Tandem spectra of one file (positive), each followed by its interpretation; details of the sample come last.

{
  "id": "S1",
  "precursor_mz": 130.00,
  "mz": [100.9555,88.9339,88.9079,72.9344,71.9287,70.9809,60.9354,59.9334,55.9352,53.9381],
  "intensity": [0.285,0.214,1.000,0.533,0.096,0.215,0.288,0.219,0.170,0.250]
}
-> Reads as inorganic or metal-containing ion. (p = 0.80). tR 0.8 min.

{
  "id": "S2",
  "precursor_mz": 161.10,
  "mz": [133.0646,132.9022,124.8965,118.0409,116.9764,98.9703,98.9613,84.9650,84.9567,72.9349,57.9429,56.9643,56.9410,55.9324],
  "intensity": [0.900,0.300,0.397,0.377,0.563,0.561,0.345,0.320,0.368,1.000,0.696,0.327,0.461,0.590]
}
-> Reads as inorganic or metal-containing ion. A better scan would help confirm this. (p = 0.78). tR 0.8 min.

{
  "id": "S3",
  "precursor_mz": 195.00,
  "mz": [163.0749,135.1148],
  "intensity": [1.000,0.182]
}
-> Reads as inorganic or metal-containing ion. A better scan would help confirm this. (p = 0.78). tR 0.8 min.

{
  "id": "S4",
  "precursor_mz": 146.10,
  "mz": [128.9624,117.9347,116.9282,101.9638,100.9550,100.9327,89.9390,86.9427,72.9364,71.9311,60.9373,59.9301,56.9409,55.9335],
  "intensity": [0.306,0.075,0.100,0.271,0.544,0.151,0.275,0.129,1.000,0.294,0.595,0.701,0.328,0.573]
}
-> Reads as inorganic or metal-containing ion. (p = 0.80). tR 0.8 min.

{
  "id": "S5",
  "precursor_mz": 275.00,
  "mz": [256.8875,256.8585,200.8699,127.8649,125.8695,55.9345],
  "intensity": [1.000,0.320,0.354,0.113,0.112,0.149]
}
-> Reads as inorganic or metal-containing ion. A better scan would help confirm this. (p = 0.78). tR 0.8 min.

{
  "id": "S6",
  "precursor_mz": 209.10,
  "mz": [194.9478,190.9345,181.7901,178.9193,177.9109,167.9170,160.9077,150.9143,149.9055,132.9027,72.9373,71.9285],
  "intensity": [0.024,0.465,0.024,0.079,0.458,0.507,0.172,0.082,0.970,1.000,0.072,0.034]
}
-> Reads as inorganic or metal-containing ion. (p = 0.80). tR 0.8 min.

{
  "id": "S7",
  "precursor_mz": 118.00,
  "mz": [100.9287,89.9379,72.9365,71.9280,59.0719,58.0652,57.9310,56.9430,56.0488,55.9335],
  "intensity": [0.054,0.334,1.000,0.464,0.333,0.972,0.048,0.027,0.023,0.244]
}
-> Reads as inorganic or metal-containing ion. (p = 0.80). tR 0.8 min.

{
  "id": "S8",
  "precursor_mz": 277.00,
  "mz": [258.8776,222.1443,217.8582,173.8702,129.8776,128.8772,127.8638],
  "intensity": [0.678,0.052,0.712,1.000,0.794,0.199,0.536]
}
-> Reads as inorganic or metal-containing ion. A better scan would help confirm this. (p = 0.78). tR 0.8 min.

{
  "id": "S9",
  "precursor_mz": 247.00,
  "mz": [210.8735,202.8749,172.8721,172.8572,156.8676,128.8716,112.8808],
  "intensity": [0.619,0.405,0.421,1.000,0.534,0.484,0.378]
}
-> Reads as inorganic or metal-containing ion. (p = 0.80). tR 0.8 min.

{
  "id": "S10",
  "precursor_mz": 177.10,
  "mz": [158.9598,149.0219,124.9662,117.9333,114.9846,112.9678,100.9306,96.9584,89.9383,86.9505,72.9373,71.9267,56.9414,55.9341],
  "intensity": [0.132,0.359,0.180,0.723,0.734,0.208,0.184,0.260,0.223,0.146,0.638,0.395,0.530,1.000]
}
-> Reads as inorganic or metal-containing ion. (p = 0.80). tR 0.8 min.

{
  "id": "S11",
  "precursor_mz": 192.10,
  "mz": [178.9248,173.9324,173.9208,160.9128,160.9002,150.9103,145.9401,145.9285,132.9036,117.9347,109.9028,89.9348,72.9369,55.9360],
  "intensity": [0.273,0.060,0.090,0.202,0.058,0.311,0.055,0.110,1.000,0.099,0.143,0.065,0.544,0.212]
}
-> Reads as inorganic or metal-containing ion. (p = 0.80) The spectrum may be mixed. tR 0.7 min.

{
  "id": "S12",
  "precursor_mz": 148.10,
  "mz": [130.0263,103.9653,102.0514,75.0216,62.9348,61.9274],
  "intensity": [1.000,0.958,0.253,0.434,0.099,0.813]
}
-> Reads as inorganic or metal-containing ion. A better scan would help confirm this. (p = 0.78). tR 0.7 min.

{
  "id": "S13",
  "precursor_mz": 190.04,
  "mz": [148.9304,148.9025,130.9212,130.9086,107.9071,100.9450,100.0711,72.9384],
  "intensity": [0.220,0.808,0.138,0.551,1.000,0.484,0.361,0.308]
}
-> Reads as inorganic or metal-containing ion. A better scan would help confirm this. (p = 0.78). tR 0.7 min.

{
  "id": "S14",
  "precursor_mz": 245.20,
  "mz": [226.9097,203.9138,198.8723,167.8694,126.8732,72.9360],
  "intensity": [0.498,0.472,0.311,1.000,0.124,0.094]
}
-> Reads as inorganic or metal-containing ion. A better scan would help confirm this. (p = 0.78). tR 0.8 min.

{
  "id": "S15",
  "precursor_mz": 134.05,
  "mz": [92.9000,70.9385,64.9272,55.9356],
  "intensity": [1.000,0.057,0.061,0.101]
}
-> Reads as inorganic or metal-containing ion. (p = 0.80). tR 0.7 min.

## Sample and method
MS platform: ABI Sciex 5600 TripleTOF
Preparation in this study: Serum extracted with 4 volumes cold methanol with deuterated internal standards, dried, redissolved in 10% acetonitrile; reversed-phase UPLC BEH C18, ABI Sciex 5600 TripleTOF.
Run type: standard
This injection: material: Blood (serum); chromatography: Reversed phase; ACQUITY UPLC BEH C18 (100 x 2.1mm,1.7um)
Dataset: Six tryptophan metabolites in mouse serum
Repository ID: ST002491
